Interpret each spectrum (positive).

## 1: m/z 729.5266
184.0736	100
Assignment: Probably PC 32:3, C40H74NO8P, as [M+H]+. The selected precursor is its M+1 isotope peak.

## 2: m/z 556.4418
60.0067	9
89.0597	65 (C4H9O2+)
133.0860	100 (C6H13O3+)
177.1125	50 (C8H17O4+)
211.0234	11
327.1993	10
371.2274	62 (C16H35O9+)
549.4268	15
Assignment: [M+NH4]+ of C28H58O9; probably Octaethylene glycol monododecyl ether, CCCCCCCCCCCCOCCOCCOCCOCCOCCOCCOCCOCCO or a near isomer. Likely class: Organooxygen compounds.
Candidates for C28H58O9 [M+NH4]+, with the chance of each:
- Octaethylene glycol monododecyl ether, CCCCCCCCCCCCOCCOCCOCCOCCOCCOCCOCCOCCO, p=74%
- something else, p=26%

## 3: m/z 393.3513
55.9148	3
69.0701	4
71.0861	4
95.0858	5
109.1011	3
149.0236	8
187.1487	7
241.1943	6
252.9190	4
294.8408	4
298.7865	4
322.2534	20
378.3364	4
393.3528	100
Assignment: Tentative composition C29H45+. This ion alone may not settle the call.

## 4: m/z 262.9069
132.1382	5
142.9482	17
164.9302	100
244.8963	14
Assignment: Likely inorganic or metal-containing ion.

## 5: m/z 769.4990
61.9950	3
184.0739	7
195.0031	100 (C3H9NaO6P+)
279.0641	4
306.2060	4
310.9477	5
310.9839	5
575.5071	16
597.4816	8
Assignment: Tentative composition C40H75NaO10P+.

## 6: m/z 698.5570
59.0497	4
171.0998	3
192.8332	3
215.1009	3
250.2520	4 (C17H32N+)
262.2531	100 (C18H32N+)
280.2625	4 (C18H34NO+)
404.8441	5
500.4772	7
518.4893	22
680.5397	6
Assignment: A weak lead: HexCer 34:2;O2, C40H75NO8, [M+H]+. This ion alone may not settle the call.

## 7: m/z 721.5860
184.0735	100 (C5H15NO4P+)
Assignment: Tentative composition C39H82N2O7P+.

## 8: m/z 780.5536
184.0735	100 (C5H15NO4P+)
Assignment: Probably PC 36:5, C44H78NO8P, as [M+H]+.

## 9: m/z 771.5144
59.0495	16 (C3H7O+)
63.9457	10
77.0906	12
117.0918	14 (C6H13O2+)
120.9665	57
169.0787	14
241.8864	16
313.2737	70 (C19H37O3+)
339.2891	64
390.6954	12
433.2344	100
459.2491	82
568.3709	18
622.6604	14
766.3988	15
Assignment: Tentative composition C40H77NaO10P+.

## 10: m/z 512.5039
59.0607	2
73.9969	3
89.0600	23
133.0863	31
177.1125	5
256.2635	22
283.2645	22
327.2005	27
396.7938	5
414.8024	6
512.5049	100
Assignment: Small ions: 133.0863 C6H13O3+, 89.0600 C4H9O2+, 59.0607 C2H7N2+.

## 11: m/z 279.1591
57.0703	4 (C4H9+)
149.0236	100 (C8H5O3+)
180.9042	3
Assignment: Tentatively MEHP, CCCCC(CC)COC(=O)c1ccccc1C(=O)O (C16H22O4, [M+H]+). Likely class: Benzene and substituted derivatives.
Candidates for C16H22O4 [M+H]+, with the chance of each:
- MEHP, CCCCC(CC)COC(=O)c1ccccc1C(=O)O, p=65%
- Octyl hydrogen phthalate, CCCCCCCCOC(=O)c1ccccc1C(=O)O, p=4%
- something else, p=31%

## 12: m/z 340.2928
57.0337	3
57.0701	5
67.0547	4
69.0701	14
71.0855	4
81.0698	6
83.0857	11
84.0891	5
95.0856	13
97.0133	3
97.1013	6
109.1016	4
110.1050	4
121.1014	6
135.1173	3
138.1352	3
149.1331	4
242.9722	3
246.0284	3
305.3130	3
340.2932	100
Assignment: Probably MG 18:1, C21H40O4, as [M+H-H2O]+. The selected precursor is its M+1 isotope peak.

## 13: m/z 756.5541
184.0735	100 (C5H15NO4P+)
Assignment: Ion C42H79NO8P+, likely [M+H]+ of C42H78NO8P; structure open. Likely class: Glycerophospholipids.

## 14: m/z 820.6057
105.8870	5
157.8970	5
184.9696	5
203.2432	5
339.2890	100 (C21H39O3+)
411.6517	6
474.4089	5 (C27H57NO3P+)
561.9285	6
659.7183	6
808.5688	5
Assignment: Ion C44H87NO10P+, likely [M+NH4]+ of C44H83O10P; structure open. Likely class: Glycerophospholipids.

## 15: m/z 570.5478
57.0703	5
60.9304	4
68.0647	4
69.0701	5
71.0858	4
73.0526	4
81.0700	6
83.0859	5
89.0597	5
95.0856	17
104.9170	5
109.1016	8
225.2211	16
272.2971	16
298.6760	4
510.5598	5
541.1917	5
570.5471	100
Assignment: Small ions: 109.1016 C8H13+, 95.0856 C7H11+, 89.0597 C4H9O2+, 83.0859 C6H11+, 81.0700 C6H9+, 71.0858 C5H11+, 69.0701 C5H9+, 57.0703 C4H9+.

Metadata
Organism or sample type: Homo sapiens
Mass spectrometer: Thermo Q Exactive Orbitrap
Sample: material: prostate cancer cells; genotype: wild type control; extract: butanol-methanol 1:1; strain: 22Rv1; chromatography: Reversed phase; Acquity CSH C18 (100 x 2.1mm, 1.7um); condition: 22rv1_CTL
Data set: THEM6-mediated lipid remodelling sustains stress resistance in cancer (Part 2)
